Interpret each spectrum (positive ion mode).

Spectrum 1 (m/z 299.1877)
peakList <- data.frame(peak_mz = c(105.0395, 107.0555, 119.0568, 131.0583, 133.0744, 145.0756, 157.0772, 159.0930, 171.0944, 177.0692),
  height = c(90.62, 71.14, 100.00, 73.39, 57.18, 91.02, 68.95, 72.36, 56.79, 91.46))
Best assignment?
No formula scored well. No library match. RT = 4.0 min

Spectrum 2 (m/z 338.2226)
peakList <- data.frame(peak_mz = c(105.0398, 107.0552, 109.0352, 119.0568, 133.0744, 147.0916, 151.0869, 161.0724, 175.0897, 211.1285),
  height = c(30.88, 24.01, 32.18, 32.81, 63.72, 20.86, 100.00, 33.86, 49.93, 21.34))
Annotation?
Low-mass fragments fit 151.0869 C8H11N2O+. No formula scored well. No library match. RT = 2.6 min

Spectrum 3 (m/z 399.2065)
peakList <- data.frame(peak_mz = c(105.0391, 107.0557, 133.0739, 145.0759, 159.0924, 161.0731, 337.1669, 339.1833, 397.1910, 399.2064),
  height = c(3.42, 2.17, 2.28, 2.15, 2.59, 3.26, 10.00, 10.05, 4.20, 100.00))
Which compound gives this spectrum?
No formula scored well. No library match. RT = 4.7 min

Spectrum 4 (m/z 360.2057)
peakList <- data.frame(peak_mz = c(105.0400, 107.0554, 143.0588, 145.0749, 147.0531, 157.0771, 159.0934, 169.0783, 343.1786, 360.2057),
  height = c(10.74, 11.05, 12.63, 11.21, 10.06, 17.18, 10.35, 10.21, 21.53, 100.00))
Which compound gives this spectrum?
Neutral losses: NH3 to 343.1786. No formula scored well. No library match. RT = 2.7 min

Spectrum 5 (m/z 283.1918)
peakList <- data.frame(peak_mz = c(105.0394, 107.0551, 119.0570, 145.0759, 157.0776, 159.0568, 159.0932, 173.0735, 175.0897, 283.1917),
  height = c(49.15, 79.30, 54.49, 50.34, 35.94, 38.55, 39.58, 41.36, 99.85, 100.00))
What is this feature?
No formula scored well. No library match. RT = 4.4 min

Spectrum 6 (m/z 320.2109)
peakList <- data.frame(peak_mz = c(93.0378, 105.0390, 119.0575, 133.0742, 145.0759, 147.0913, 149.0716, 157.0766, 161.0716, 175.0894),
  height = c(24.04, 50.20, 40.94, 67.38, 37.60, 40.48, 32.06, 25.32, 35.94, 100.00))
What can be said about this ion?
No formula scored well. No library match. RT = 2.6 min

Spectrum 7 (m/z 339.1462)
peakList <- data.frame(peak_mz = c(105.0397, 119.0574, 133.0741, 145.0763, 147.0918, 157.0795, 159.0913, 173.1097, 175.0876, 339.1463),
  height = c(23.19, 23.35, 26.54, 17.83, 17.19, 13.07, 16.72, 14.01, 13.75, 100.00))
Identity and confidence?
No formula scored well. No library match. RT = 3.7 min

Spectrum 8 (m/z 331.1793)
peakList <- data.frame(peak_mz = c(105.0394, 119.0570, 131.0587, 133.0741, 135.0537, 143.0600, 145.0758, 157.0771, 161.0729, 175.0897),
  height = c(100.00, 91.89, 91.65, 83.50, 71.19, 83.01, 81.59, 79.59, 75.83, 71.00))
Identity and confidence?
No formula scored well. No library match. RT = 3.2 min

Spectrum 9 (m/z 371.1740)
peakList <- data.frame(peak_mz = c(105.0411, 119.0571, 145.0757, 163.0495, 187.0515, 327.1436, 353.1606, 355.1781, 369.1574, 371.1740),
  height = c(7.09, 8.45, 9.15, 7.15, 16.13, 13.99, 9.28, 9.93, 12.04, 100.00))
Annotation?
No formula scored well. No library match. RT = 2.6 min

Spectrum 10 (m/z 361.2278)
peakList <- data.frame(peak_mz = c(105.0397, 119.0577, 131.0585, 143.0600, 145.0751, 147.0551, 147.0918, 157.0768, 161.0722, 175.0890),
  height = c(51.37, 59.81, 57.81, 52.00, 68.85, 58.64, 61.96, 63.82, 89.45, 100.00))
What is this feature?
No formula scored well. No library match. RT = 4.7 min

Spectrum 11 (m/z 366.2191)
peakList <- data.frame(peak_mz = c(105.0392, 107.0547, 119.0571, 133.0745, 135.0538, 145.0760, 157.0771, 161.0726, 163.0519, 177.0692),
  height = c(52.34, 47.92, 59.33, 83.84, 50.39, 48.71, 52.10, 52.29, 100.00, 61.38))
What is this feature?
No formula scored well. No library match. RT = 3.9 min

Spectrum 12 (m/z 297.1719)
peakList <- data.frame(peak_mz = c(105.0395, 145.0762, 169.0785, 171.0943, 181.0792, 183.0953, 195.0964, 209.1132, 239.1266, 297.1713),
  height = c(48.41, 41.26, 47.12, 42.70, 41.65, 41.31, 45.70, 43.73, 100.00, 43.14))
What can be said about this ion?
No formula scored well. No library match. RT = 3.5 min

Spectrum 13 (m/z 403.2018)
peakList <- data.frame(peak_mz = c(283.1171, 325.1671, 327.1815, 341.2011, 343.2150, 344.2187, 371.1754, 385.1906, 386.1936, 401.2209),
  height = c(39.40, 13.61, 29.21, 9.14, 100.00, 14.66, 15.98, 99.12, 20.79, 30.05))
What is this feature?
Neutral losses: H2O to 385.1906, CH4O to 371.1754. No formula scored well. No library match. RT = 4.2 min

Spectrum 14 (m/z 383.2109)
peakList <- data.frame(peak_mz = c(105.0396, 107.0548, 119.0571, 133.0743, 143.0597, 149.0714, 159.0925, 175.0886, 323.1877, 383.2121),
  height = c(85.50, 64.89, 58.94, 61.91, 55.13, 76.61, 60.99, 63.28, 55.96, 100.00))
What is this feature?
No formula scored well. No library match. RT = 4.9 min

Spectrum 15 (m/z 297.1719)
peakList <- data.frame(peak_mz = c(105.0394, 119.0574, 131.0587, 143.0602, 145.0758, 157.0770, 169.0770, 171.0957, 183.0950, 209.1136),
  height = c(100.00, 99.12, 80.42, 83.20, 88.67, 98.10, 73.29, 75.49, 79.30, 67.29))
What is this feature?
No formula scored well. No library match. RT = 4.2 min

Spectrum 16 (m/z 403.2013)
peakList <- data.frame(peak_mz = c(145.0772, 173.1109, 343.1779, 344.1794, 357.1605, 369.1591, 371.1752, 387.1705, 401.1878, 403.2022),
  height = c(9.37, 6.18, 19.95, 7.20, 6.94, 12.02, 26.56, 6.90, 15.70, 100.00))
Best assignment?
Neutral losses: CH4O to 371.1752. No formula scored well. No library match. RT = 3.3 min

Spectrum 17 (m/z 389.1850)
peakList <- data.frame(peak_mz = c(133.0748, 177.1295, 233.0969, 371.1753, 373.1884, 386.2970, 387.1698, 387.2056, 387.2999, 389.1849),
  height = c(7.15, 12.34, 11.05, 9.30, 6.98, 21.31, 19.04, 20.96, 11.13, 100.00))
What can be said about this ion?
No formula scored well. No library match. RT = 3.1 min

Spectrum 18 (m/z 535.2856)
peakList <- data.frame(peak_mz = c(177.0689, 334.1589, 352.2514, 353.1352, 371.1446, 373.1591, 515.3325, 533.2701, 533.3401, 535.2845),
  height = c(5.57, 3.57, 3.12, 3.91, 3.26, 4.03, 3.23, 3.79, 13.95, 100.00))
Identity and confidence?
No formula scored well. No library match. RT = 4.8 min

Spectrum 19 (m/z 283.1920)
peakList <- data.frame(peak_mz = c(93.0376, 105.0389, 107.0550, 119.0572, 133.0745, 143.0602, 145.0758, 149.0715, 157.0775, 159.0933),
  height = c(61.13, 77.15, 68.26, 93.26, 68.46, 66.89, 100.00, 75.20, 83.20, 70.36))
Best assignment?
No formula scored well. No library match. RT = 4.9 min

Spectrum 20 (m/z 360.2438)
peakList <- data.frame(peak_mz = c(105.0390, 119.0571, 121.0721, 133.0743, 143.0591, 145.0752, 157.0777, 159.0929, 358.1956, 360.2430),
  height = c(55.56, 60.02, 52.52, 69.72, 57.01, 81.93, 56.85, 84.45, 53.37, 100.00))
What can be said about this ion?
No formula scored well. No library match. RT = 4.1 min

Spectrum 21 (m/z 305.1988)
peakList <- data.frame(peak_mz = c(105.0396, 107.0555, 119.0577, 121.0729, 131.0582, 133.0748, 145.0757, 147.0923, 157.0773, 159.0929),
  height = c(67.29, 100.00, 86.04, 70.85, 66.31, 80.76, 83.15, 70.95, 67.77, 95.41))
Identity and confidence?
No formula scored well. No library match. RT = 4.3 min

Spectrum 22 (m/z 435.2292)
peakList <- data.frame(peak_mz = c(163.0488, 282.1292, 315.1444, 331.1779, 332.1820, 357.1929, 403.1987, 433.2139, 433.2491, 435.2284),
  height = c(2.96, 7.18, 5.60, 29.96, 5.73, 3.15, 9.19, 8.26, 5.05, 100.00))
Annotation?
No formula scored well. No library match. RT = 4.0 min

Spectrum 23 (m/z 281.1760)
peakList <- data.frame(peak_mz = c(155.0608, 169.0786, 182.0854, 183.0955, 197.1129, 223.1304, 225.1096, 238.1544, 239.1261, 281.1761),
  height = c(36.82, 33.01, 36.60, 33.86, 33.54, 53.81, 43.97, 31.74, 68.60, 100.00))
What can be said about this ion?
Low-mass fragments fit 155.0608 C10H7N2+. No formula scored well. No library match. RT = 4.6 min

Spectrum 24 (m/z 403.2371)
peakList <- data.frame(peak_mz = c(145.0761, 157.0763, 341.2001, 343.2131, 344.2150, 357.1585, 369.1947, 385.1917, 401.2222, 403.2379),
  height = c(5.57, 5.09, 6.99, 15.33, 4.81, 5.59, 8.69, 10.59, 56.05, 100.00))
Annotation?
No formula scored well. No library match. RT = 4.3 min

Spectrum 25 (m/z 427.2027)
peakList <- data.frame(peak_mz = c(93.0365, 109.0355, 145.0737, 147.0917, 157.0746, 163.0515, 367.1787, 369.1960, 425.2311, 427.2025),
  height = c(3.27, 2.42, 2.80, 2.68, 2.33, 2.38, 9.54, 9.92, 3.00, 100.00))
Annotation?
No formula scored well. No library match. RT = 4.6 min

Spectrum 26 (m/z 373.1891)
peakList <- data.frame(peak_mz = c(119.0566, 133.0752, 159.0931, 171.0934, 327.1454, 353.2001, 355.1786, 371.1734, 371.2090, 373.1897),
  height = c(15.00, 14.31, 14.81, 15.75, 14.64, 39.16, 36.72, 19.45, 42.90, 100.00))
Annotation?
Neutral losses: H2O to 355.1786. No formula scored well. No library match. RT = 4.2 min

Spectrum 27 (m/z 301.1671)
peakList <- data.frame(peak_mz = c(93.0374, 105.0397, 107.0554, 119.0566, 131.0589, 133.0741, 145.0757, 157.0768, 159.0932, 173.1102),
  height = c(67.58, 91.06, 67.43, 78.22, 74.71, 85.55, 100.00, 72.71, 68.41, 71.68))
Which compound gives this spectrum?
No formula scored well. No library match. RT = 2.9 min

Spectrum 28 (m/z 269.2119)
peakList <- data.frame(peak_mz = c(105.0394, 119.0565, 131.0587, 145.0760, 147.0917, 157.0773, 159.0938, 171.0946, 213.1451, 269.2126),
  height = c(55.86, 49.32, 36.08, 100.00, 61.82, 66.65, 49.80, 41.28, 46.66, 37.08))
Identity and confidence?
No formula scored well. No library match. RT = 4.8 min

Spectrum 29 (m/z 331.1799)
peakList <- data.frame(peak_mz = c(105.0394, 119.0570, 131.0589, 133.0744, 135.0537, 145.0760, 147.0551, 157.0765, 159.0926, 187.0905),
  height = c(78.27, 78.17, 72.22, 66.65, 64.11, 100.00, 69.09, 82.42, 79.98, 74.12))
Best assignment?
No formula scored well. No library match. RT = 4.4 min

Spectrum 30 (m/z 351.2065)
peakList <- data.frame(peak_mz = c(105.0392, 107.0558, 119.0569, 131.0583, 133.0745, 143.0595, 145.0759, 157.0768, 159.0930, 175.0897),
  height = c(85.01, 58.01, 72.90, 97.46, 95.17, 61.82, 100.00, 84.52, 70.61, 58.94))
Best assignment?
No formula scored well. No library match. RT = 2.7 min

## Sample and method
Species: Lobophytum sp.
Acquired on: maXis
Material: soft coral extract
Study: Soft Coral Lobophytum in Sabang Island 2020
